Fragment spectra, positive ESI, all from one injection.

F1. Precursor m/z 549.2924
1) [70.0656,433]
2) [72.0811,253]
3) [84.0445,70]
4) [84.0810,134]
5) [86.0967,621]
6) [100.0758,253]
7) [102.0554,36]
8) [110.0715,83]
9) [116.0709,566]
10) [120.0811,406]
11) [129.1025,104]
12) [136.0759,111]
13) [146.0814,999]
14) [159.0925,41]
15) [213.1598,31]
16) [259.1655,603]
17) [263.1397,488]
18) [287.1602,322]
Ion formula probably C27H41N4O8+. Estimated probability 0.72. RT 3.1 min.

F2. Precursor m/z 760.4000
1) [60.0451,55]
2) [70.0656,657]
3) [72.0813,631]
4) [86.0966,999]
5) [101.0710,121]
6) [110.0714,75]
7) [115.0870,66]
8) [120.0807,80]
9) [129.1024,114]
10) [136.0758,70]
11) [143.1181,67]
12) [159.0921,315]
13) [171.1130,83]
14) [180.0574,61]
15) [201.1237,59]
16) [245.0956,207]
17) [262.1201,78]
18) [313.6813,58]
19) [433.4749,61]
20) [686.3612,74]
Ion formula probably C35H54N9O10+. This scan alone may not settle the call. Estimated probability 0.73. RT 3.2 min.

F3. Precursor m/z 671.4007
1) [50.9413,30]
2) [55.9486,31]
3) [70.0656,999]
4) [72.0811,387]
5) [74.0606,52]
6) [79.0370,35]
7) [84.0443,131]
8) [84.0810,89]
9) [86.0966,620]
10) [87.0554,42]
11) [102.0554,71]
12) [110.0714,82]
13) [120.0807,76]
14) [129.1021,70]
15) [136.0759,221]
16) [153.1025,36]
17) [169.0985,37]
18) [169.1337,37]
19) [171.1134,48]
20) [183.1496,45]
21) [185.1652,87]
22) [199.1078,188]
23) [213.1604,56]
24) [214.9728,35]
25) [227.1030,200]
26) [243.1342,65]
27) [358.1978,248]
Ion formula probably C31H55N6O10+. Estimated probability 0.82. RT 3.1 min.

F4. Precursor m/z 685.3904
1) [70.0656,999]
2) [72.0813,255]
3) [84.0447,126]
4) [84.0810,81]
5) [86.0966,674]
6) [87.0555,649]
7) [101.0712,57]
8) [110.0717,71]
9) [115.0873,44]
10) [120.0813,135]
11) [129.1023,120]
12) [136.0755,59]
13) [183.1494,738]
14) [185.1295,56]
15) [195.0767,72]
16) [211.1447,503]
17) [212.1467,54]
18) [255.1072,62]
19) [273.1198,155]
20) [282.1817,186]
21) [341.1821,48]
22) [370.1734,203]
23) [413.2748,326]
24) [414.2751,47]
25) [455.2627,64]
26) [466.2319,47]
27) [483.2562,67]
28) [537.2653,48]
Low-mass fragments fit 120.0813 C8H10N+, 101.0712 C4H9N2O+, 87.0555 C3H7N2O+, 86.0966 C5H12N+, 84.0810 C5H10N+, 84.0447 C4H6NO+, 72.0813 C4H10N+, 70.0656 C4H8N+. Tentative formulas, best first: C34H57N2O12+ (score 0.17, explains 97%). RT 3.1 min.

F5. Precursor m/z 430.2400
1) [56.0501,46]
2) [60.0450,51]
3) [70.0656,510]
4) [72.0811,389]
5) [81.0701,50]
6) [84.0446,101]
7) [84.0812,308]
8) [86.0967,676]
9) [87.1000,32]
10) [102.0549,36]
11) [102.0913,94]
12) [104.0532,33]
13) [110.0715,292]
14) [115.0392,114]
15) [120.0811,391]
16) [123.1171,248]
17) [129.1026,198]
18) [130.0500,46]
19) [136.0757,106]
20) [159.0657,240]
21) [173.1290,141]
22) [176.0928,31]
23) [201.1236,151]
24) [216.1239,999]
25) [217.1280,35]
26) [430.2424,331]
Low-mass fragments fit 129.1026 C6H13N2O+, 123.1171 C9H15+, 120.0811 C8H10N+, 110.0715 C5H8N3+, 86.0967 C5H12N+, 84.0812 C5H10N+, 72.0811 C4H10N+, 70.0656 C4H8N+. RT 3.0 min.

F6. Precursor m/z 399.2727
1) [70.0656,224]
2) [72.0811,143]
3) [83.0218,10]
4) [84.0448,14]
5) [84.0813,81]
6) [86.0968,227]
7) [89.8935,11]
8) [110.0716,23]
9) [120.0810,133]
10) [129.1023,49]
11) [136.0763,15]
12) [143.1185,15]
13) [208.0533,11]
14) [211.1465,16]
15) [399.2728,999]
Low-mass fragments fit 143.1185 C7H15N2O+, 136.0763 C8H10NO+, 120.0810 C8H10N+, 86.0968 C5H12N+, 84.0813 C5H10N+, 84.0448 C4H6NO+, 72.0811 C4H10N+, 70.0656 C4H8N+. RT 3.1 min.

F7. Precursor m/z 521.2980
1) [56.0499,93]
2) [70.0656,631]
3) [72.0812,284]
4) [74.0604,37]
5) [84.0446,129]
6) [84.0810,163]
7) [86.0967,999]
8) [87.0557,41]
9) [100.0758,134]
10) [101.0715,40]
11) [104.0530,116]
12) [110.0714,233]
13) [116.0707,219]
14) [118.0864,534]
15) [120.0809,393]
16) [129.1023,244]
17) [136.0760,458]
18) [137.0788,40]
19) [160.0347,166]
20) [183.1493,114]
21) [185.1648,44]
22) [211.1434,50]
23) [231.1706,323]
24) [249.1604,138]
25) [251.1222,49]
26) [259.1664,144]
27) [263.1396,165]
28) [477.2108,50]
Likely formula C26H40N4O7 ([M+H]+, ion C26H41N4O7+). Class: Carboxylic acids and derivatives. This scan alone may not settle the call. Estimated probability 0.91. RT 3.0 min.

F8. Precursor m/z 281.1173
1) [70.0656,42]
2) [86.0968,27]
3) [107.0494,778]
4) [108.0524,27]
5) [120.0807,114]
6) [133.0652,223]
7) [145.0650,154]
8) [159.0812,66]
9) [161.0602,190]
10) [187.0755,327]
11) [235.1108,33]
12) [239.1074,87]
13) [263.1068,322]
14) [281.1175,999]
Losses from the precursor: H2O to 263.1068, C2H2O to 239.1074. Low-mass fragments fit 120.0807 C8H10N+, 107.0494 C7H7O+, 70.0656 C4H8N+. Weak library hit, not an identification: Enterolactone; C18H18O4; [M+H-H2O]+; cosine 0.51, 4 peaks. RT 3.2 min.

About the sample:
Sample origin: Mus musculus
Instrument: Q Exactive
Sample: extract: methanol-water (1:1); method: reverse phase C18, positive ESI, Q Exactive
Dataset: ABX 3D Mouse Plates 1-16
